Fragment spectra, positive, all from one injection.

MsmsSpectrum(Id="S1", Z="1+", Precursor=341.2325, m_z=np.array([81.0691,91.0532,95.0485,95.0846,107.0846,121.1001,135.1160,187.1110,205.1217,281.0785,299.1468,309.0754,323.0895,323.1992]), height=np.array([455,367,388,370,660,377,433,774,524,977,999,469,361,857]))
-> Tentative composition C19H33O5+. It comes off at 8.2 min.

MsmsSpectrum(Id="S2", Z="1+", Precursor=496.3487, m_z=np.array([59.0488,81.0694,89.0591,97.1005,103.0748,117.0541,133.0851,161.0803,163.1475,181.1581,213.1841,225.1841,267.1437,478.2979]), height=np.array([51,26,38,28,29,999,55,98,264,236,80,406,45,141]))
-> Ranked ion formulas (unconfirmed): C24H50NO9+ 0.76. If right, neutral C24H46O9, [M+NH4]+. Under C24H50NO9+: main product ions: 225.1841 C14H25O2+, 213.1841 C13H25O2+, 181.1581 C12H21O+, 163.1475 C12H19+, 161.0803 C7H13O4+, 133.0851 C6H13O3+, 117.0541 C5H9O3+, 59.0488 C3H7O+. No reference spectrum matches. It comes off at 9.5 min.

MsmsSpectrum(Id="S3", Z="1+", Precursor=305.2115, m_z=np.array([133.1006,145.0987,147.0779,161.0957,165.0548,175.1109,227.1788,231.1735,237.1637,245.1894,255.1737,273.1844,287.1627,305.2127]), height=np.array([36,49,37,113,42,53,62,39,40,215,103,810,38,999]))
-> Precursor loses CH4O to 273.1844, C2H4O2 to 245.1894. Ranked ion formulas (unconfirmed): C19H29O3+ 0.93. Under C19H29O3+: peaks explained: 273.1844 C18H25O2+, 255.1737 C18H23O+, 245.1894 C17H25O+, 237.1637 C18H21+, 231.1735 C16H23O+, 227.1788 C17H23+, 175.1109 C12H15O+, 165.0548 C9H9O3+, 161.0957 C11H13O+, 133.1006 C10H13+. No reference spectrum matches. It comes off at 9.7 min.

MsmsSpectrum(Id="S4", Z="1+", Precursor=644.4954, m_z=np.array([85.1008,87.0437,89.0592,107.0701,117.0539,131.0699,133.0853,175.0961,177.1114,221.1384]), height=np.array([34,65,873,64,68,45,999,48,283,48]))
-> Likely formula C32H66O11 ([M+NH4]+, ion C32H70NO11+). It comes off at 9.7 min.
Ranked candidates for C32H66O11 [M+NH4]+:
CCCCCCCCCCCCOCCOCCOCCOCCOCCOCCOCCOCCOCCOCCO, p=0.37
CC(C)CC(C)CC(CC(C)C)OCCOCCOCCOCCOCCOCCOCCOCCOCCOCCO, p=0.06
CCCCCCCCCCC(C)OCCOCCOCCOCCOCCOCCOCCOCCOCCOCCO (in silico), p=0.04
something else, p=0.53
Fragment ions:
87.0437 = C4H7O2+
89.0592 = C4H9O2+
107.0701 = C4H11O3+
117.0539 = C5H9O3+
131.0699 = C6H11O3+
133.0853 = C6H13O3+
175.0961 = C8H15O4+
177.1114 = C8H17O4+
221.1384 = C10H21O5+

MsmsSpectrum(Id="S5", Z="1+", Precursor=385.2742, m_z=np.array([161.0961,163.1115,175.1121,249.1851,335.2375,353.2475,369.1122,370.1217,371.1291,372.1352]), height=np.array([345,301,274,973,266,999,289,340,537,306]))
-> Tentative composition C25H37O3+. Possibly formed in the source. It comes off at 10.4 min.

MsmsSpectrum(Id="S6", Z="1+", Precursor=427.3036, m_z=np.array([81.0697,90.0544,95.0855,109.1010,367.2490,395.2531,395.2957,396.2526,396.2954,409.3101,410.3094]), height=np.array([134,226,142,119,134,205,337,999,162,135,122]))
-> Tentative composition C22H44NaO6+. Another ion of the same compound would help confirm this. It comes off at 10.8 min.

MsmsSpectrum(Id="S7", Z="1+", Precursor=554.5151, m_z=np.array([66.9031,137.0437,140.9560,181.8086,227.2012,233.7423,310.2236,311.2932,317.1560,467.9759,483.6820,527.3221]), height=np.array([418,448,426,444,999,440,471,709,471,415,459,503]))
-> Tentative composition C34H68NO4+. It comes off at 11.2 min.

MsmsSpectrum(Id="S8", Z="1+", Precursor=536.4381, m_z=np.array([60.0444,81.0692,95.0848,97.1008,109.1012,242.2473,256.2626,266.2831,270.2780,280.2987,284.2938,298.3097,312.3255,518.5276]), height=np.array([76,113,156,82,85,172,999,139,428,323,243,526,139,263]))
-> Low-mass fragments fit 109.1012 C8H13+, 97.1008 C7H13+, 95.0848 C7H11+, 81.0692 C6H9+, 60.0444 C2H6NO+. No confident formula. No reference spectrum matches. It comes off at 12.3 min.

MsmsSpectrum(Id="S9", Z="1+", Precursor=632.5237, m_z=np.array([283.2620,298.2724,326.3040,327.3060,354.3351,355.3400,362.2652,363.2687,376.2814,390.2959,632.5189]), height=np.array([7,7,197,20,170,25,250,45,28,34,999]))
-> Likely formula C37H71NO5 ([M+Na]+, ion C37H71NNaO5+). Class: Carboxylic acids and derivatives. This scan alone may not settle the call. It comes off at 13.1 min.
Ranked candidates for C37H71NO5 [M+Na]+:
2-(9-heptadecanoyloxyoctadecanoylamino)acetic acid, CCCCCCCCCCCCCCCCC(=O)OC(CCCCCCCCC)CCCCCCCC(=O)NCC(=O)O, p=0.38
CC(C)CCCCCCCCCCCCCC(=O)OC(CCCCCCCCCCCCC(C)C)CC(=O)NCC(=O)O (in silico), p=0.03
something else, p=0.59
Fragment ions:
326.3040 = C20H40NO2+
354.3351 = C22H44NO2+
362.2652 = C20H37NNaO3+
376.2814 = C21H39NNaO3+
390.2959 = C22H41NNaO3+
632.5189 = C37H71NNaO5+ (precursor)

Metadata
Source given for the study: environmental samples
MS platform: LTQ Orbitrap Elite
Method: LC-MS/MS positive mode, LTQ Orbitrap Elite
Setting: river water (Tijuana River)
Material: seawater or river water
Site: Tijuana River
Extract: PPL solid-phase extraction
Latitude and longitude as deposited: 32.55 N, 117.08 W
Project: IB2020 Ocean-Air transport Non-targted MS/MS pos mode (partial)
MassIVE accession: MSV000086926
